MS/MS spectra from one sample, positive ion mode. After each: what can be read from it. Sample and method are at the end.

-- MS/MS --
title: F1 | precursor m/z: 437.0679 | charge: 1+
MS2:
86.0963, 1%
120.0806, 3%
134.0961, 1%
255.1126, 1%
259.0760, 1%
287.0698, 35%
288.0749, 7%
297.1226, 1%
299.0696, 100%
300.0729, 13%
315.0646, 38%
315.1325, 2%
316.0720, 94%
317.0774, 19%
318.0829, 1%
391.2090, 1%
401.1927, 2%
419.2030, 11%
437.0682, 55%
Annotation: Ranked ion formulas (unconfirmed): C15H21N2O9S2+ 0.34. Observed at 218 s.

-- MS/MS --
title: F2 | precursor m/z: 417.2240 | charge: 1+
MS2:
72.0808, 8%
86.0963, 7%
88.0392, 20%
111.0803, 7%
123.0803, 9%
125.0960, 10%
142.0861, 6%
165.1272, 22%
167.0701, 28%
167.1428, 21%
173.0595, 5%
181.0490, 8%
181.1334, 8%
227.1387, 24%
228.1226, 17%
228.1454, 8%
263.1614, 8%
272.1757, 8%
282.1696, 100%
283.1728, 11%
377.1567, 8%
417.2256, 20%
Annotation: Best ion formula, uncertain: C22H34NaO6+. This scan alone may not settle the call. Much of the strong signal is not assigned to this ion. Observed at 218 s.

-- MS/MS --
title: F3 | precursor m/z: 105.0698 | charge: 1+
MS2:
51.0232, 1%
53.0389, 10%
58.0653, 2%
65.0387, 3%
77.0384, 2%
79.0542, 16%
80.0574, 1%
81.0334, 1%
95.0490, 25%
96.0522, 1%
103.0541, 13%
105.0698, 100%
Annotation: Ion formula C8H9+; adduct and structure open. Observed at 219 s.

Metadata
Instrument: Q Exactive
Study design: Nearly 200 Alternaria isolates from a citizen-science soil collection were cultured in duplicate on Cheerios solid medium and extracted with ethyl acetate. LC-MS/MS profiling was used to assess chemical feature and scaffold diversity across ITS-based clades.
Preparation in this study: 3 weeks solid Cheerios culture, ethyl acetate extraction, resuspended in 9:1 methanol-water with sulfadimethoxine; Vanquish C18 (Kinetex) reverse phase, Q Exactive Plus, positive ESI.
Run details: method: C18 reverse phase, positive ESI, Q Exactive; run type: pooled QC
Dataset: Chemical and Genetic Fungal Diversity
